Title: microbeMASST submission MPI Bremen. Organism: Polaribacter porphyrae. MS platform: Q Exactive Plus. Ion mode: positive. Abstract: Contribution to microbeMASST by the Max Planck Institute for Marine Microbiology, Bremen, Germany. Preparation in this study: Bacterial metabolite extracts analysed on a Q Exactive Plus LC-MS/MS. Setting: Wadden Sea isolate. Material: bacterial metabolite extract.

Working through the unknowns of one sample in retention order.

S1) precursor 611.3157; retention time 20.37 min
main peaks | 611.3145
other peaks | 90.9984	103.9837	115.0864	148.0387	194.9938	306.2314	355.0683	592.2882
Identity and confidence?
Composition C30H52KO10+; not identified further. This ion alone may not settle the call.

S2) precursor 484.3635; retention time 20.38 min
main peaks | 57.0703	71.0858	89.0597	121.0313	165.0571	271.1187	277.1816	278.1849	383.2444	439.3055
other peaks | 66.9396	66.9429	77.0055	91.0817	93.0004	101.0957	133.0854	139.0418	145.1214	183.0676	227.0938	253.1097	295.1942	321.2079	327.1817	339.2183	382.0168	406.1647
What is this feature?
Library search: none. Formula: undetermined. Low-mass fragments fit 89.0597 C4H9O2+, 71.0858 C5H11+.

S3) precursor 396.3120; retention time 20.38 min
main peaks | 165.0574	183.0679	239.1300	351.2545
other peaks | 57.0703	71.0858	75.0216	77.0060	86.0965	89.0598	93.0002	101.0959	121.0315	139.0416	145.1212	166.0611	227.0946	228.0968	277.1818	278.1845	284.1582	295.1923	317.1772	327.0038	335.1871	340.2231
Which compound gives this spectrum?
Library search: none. Formula: undetermined. Mass differences fit C2H7N to 351.2545. Low-mass fragments fit 89.0598 C4H9O2+, 71.0858 C5H11+.

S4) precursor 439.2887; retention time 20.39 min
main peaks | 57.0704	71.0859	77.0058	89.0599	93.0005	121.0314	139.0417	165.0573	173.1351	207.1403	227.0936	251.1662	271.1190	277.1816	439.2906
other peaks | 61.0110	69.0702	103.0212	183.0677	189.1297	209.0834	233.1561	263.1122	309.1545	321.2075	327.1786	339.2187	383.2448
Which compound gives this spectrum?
C22H47O4S2+; most likely C22H46O4S2 as [M+H]+. No structure assigned. (p = 0.76).
Structure candidates for C22H46O4S2 [M+H]+, most likely first: 1-[2-[2-(2-octylsulfinylethoxy)ethoxy]ethylsulfinyl]octane, CCCCCCCCS(=O)CCOCCOCCS(=O)CCCCCCCC 34%; other 66%
Annotated peaks: m/z 57.0704 C4H9+; m/z 61.0110 C2H5S+; m/z 69.0702 C5H9+; m/z 71.0859 C5H11+; m/z 77.0058 C2H5OS+; m/z 93.0005 C2H5O2S+; m/z 103.0212 C4H7OS+; m/z 121.0314 C4H9O2S+; m/z 139.0417 C4H11O3S+; m/z 165.0573 C6H13O3S+; m/z 173.1351 C10H21S+; m/z 183.0677 C6H15O4S+; m/z 189.1297 C10H21OS+; m/z 207.1403 C10H23O2S+; m/z 209.0834 C8H17O4S+; m/z 233.1561 C12H25O2S+; m/z 251.1662 C12H27O3S+; m/z 309.1545 C14H29O3S2+; m/z 439.2906 precursor

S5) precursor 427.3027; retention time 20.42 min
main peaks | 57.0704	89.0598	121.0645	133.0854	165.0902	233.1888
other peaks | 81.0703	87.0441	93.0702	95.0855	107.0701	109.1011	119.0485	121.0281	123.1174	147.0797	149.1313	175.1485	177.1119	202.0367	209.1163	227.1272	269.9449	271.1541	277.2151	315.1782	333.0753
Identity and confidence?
[M+H]+ of C24H42O6; best candidate, uncertain: CC(C)(C)CC(C)(C)c1ccc(OCCOCCOCCOCCOCCO)cc1. Likely class: Benzene and substituted derivatives. (p = 0.69).
Structure candidates for C24H42O6 [M+H]+, most likely first: CC(C)(C)CC(C)(C)c1ccc(OCCOCCOCCOCCOCCO)cc1 69%; other 31%
Annotated peaks: m/z 57.0704 C4H9+; m/z 95.0855 C7H11+; m/z 121.0281 C7H5O2+; m/z 121.0645 C8H9O+; m/z 147.0797 C10H11O+; m/z 165.0902 C10H13O2+; m/z 209.1163 C12H17O3+; m/z 233.1888 C16H25O+; m/z 277.2151 C18H29O2+

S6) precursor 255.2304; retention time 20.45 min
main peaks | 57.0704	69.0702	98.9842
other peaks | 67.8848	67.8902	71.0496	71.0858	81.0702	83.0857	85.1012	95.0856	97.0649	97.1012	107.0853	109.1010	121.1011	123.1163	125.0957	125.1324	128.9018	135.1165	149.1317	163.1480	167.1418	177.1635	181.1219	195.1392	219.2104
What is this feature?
Composition C16H31O2+; not identified further. (p = 1.00).
Annotated peaks: m/z 57.0704 C4H9+; m/z 69.0702 C5H9+; m/z 71.0496 C4H7O+; m/z 71.0858 C5H11+; m/z 81.0702 C6H9+; m/z 83.0857 C6H11+; m/z 85.1012 C6H13+; m/z 95.0856 C7H11+; m/z 97.0649 C6H9O+; m/z 97.1012 C7H13+; m/z 107.0853 C8H11+; m/z 109.1010 C8H13+; m/z 121.1011 C9H13+; m/z 123.1163 C9H15+; m/z 125.0957 C8H13O+; m/z 125.1324 C9H17+; m/z 135.1165 C10H15+; m/z 167.1418 C11H19O+; m/z 177.1635 C13H21+; m/z 219.2104 C16H27+

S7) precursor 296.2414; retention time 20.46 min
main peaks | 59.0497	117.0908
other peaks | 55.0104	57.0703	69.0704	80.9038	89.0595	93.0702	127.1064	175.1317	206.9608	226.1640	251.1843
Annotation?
Best ion formula, uncertain: C14H34NO5+. (p = 0.71).
Structure candidates for C14H30O5 [M+NH4]+, most likely first: CCOCC(C)OCC(C)OCC(C)OCC(C)O 27%; 2-[2-[2-(2-ethoxypropoxy)propoxy]propoxy]propan-1-ol, CCOC(C)COC(C)COC(C)COC(C)CO 8%; CCOCCCOCCCOCCCOCCCO (in silico) 3%; other 62%
Annotated peaks: m/z 59.0497 C3H7O+; m/z 69.0704 C5H9+; m/z 89.0595 C4H9O2+; m/z 93.0702 C7H9+; m/z 117.0908 C6H13O2+; m/z 251.1843 C12H27O5+

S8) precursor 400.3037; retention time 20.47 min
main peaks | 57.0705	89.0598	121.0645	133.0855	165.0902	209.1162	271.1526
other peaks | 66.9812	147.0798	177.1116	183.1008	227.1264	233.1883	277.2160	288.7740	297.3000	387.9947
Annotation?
Likely Triton X-45(n=4), CC(C)(C)CC(C)(C)c1ccc(OCCOCCOCCOCCO)cc1 (C22H38O5, [M+NH4]+). (p = 0.79).
Structure candidates for C22H38O5 [M+NH4]+, most likely first: Triton X-45(n=4), CC(C)(C)CC(C)(C)c1ccc(OCCOCCOCCOCCO)cc1 79%; other 21%
Annotated peaks: m/z 57.0705 C4H9+ from *C(C)(C)C; m/z 121.0645 C8H9O+; m/z 147.0798 C10H11O+; m/z 165.0902 C10H13O2+; m/z 183.1008 C10H15O3+; m/z 209.1162 C12H17O3+; m/z 227.1264 C12H19O4+; m/z 271.1526 C14H23O5+ from *c1ccc(OCCOCCOCCOCCO)cc1

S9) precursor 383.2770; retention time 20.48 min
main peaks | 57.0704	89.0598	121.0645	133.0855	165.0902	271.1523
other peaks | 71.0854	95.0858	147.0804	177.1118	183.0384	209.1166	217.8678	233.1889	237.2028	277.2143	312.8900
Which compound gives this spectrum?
Likely Triton X-45(n=4), CC(C)(C)CC(C)(C)c1ccc(OCCOCCOCCOCCO)cc1 (C22H38O5, [M+H]+). (p = 0.77).
Structure candidates for C22H38O5 [M+H]+, most likely first: Triton X-45(n=4), CC(C)(C)CC(C)(C)c1ccc(OCCOCCOCCOCCO)cc1 77%; other 23%
Annotated peaks: m/z 57.0704 C4H9+ from *C(C)(C)C; m/z 71.0854 C5H11+ from *CC(C)(C)C; m/z 95.0858 C7H11+; m/z 121.0645 C8H9O+; m/z 147.0804 C10H11O+; m/z 165.0902 C10H13O2+; m/z 209.1166 C12H17O3+; m/z 233.1889 C16H25O+ from *CCOc1ccc(C(C)(C)CC(C)(C)C)cc1

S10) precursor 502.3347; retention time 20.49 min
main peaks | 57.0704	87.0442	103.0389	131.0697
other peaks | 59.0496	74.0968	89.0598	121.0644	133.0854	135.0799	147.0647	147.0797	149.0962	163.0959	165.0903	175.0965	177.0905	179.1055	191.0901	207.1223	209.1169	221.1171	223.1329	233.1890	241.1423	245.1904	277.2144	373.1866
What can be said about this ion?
[M+NH4]+ of C26H44O8; best candidate, uncertain: CC(C)(C)CC(C)(C)c1ccc(OCCOCCOCCOCCOCCOCC(=O)O)cc1. (p = 0.58).
Structure candidates for C26H44O8 [M+NH4]+, most likely first: CC(C)(C)CC(C)(C)c1ccc(OCCOCCOCCOCCOCCOCC(=O)O)cc1 58%; CCCCCCCCc1ccc(OCCOCCOCCOCCOCCOCC(=O)O)cc1 12%; CCCCCC(C)(C)c1ccc(OCCOCCOCCOCCOCCOCC(=O)O)cc1 3%; other 27%
Annotated peaks: m/z 57.0704 C4H9+; m/z 87.0442 C4H7O2+; m/z 89.0598 C4H9O2+; m/z 103.0389 C4H7O3+; m/z 121.0644 C8H9O+; m/z 131.0697 C6H11O3+; m/z 133.0854 C6H13O3+; m/z 135.0799 C9H11O+; m/z 147.0647 C6H11O4+; m/z 149.0962 C10H13O+; m/z 165.0903 C10H13O2+; m/z 175.0965 C8H15O4+; m/z 177.0905 C11H13O2+; m/z 179.1055 C11H15O2+; m/z 209.1169 C12H17O3+; m/z 221.1171 C13H17O3+; m/z 233.1890 C16H25O+; m/z 241.1423 C13H21O4+

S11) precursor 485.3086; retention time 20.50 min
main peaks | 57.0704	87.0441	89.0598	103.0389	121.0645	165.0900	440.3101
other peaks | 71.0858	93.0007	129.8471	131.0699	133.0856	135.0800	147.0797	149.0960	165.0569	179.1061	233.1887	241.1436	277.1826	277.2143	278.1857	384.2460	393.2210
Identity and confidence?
[M+H]+ of C26H44O8; a weak lead is CCCCCCCCc1ccc(OCCOCCOCCOCCOCCOCC(=O)O)cc1 or something close to it. (p = 0.51).
Structure candidates for C26H44O8 [M+H]+, most likely first: CC(C)(C)CC(C)(C)c1ccc(OCCOCCOCCOCCOCCOCC(=O)O)cc1 30%; CCCCCCCCc1ccc(OCCOCCOCCOCCOCCOCC(=O)O)cc1 29%; other 41%
Annotated peaks: m/z 57.0704 C4H9+; m/z 71.0858 C5H11+; m/z 87.0441 C4H7O2+; m/z 89.0598 C4H9O2+; m/z 103.0389 C4H7O3+; m/z 121.0645 C8H9O+; m/z 131.0699 C6H11O3+; m/z 133.0856 C6H13O3+; m/z 135.0800 C9H11O+; m/z 147.0797 C10H11O+; m/z 149.0960 C10H13O+; m/z 165.0900 C10H13O2+; m/z 179.1061 C11H15O2+; m/z 233.1887 C16H25O+; m/z 241.1436 C13H21O4+

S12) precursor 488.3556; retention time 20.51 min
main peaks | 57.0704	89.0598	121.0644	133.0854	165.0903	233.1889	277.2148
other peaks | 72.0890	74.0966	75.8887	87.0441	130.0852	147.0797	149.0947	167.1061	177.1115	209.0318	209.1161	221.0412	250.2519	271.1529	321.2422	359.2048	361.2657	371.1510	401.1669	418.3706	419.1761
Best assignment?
Likely CC(C)(C)CC(C)(C)c1ccc(OCCOCCOCCOCCOCCOCCO)cc1 (C26H46O7, [M+NH4]+). (p = 0.76).
Structure candidates for C26H46O7 [M+NH4]+, most likely first: CC(C)(C)CC(C)(C)c1ccc(OCCOCCOCCOCCOCCOCCO)cc1 76%; other 24%
Annotated peaks: m/z 57.0704 C4H9+ from *C(C)(C)C; m/z 87.0441 C4H7O2+; m/z 121.0644 C8H9O+; m/z 147.0797 C10H11O+; m/z 165.0903 C10H13O2+; m/z 209.1161 C12H17O3+; m/z 233.1889 C16H25O+ from *CCOc1ccc(C(C)(C)CC(C)(C)C)cc1; m/z 271.1529 C14H23O5+; m/z 359.2048 C18H31O7+ from *c1ccc(OCCOCCOCCOCCOCCOCCO)cc1

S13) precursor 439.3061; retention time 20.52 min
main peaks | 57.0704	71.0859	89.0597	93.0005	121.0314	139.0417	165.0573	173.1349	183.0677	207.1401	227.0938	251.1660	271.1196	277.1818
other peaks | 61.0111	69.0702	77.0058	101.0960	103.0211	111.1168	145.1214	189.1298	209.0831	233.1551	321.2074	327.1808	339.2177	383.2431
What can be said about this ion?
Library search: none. Ranked ion formulas (unconfirmed): C22H47O6S+ (score 0.13, explains 72%). Low-mass fragments fit 101.0960 C6H13O+, 89.0597 C4H9O2+, 71.0859 C5H11+.

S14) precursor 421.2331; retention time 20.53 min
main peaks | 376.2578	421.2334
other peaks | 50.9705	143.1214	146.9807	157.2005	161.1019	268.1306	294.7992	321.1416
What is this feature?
Composition C22H38KO5+; not identified further. This ion alone may not settle the call. Much of the strong signal is not assigned to this ion.

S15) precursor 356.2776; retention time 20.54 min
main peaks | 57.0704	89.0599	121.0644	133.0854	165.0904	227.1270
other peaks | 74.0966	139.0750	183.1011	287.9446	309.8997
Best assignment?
Likely CC(C)(C)CC(C)(C)c1ccc(OCCOCCOCCO)cc1 (C20H34O4, [M+NH4]+). Likely class: Benzene and substituted derivatives. (p = 0.72).
Structure candidates for C20H34O4 [M+NH4]+, most likely first: CC(C)(C)CC(C)(C)c1ccc(OCCOCCOCCO)cc1 72%; other 28%
Annotated peaks: m/z 57.0704 C4H9+ from *C(C)(C)C; m/z 121.0644 C8H9O+; m/z 139.0750 C8H11O2+; m/z 165.0904 C10H13O2+; m/z 227.1270 C12H19O4+ from *c1ccc(OCCOCCOCCO)cc1

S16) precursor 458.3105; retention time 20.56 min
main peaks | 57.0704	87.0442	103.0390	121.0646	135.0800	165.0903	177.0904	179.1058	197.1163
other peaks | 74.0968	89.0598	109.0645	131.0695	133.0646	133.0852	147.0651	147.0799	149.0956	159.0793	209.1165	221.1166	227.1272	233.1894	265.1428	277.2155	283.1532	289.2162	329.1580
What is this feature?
C24H44NO7+; most likely C24H40O7 as [M+NH4]+. No structure assigned. (p = 0.81).
Structure candidates for C24H40O7 [M+NH4]+, most likely first: CC(C)(C)CC(C)(C)c1ccc(OCCOCCOCCOCCOCC(=O)O)cc1 (in silico) 12%; CCCCCC(C)(C)c1ccc(OCCOCCOCCOCCOCC(=O)O)cc1 10%; other 78%
Annotated peaks: m/z 57.0704 C4H9+; m/z 87.0442 C4H7O2+; m/z 103.0390 C4H7O3+; m/z 109.0645 C7H9O+; m/z 121.0646 C8H9O+; m/z 131.0695 C6H11O3+; m/z 135.0800 C9H11O+; m/z 147.0651 C6H11O4+; m/z 147.0799 C10H11O+; m/z 149.0956 C10H13O+; m/z 159.0793 C11H11O+; m/z 165.0903 C10H13O2+; m/z 177.0904 C11H13O2+; m/z 179.1058 C11H15O2+; m/z 197.1163 C11H17O3+; m/z 209.1165 C12H17O3+; m/z 227.1272 C12H19O4+; m/z 233.1894 C16H25O+; m/z 277.2155 C18H29O2+; m/z 329.1580 C16H25O7+

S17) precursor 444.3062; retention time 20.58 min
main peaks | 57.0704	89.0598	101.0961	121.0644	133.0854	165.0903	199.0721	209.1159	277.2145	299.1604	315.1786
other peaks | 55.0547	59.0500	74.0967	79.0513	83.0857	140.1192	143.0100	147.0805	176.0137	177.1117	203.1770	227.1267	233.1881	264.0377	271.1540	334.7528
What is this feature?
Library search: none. Formula: undetermined. Low-mass fragments fit 133.0854 C6H13O3+, 121.0644 C8H9O+, 101.0961 C6H13O+, 89.0598 C4H9O2+, 83.0857 C6H11+.

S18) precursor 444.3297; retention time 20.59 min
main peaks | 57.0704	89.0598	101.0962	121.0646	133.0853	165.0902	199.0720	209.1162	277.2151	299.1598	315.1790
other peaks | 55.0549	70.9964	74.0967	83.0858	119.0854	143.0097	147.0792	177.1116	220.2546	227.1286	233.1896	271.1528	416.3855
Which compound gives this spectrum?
Likely CC(C)(C)CC(C)(C)c1ccc(OCCOCCOCCOCCOCCO)cc1 (C24H42O6, [M+NH4]+). Likely class: Benzene and substituted derivatives. (p = 0.74).
Structure candidates for C24H42O6 [M+NH4]+, most likely first: CC(C)(C)CC(C)(C)c1ccc(OCCOCCOCCOCCOCCO)cc1 74%; other 26%
Annotated peaks: m/z 57.0704 C4H9+ from *C(C)(C)C; m/z 83.0858 C6H11+; m/z 101.0962 C6H13O+; m/z 121.0646 C8H9O+; m/z 165.0902 C10H13O2+; m/z 209.1162 C12H17O3+; m/z 233.1896 C16H25O+ from *CCOc1ccc(C(C)(C)CC(C)(C)C)cc1; m/z 271.1528 C14H23O5+; m/z 315.1790 C16H27O6+ from *c1ccc(OCCOCCOCCOCCOCCO)cc1

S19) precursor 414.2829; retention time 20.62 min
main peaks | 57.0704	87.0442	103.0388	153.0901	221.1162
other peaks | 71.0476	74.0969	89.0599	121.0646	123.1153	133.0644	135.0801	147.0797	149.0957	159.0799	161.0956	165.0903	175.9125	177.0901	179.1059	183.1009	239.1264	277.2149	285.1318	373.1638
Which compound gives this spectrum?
C22H40NO6+; most likely C22H36O6 as [M+NH4]+. No structure assigned. (p = 0.89).
Annotated peaks: m/z 57.0704 C4H9+; m/z 87.0442 C4H7O2+; m/z 103.0388 C4H7O3+; m/z 121.0646 C8H9O+; m/z 133.0644 C9H9O+; m/z 135.0801 C9H11O+; m/z 149.0957 C10H13O+; m/z 153.0901 C9H13O2+; m/z 159.0799 C11H11O+; m/z 161.0956 C11H13O+; m/z 165.0903 C10H13O2+; m/z 177.0901 C11H13O2+; m/z 179.1059 C11H15O2+; m/z 183.1009 C10H15O3+; m/z 221.1162 C13H17O3+; m/z 239.1264 C13H19O4+; m/z 277.2149 C18H29O2+; m/z 285.1318 C14H21O6+
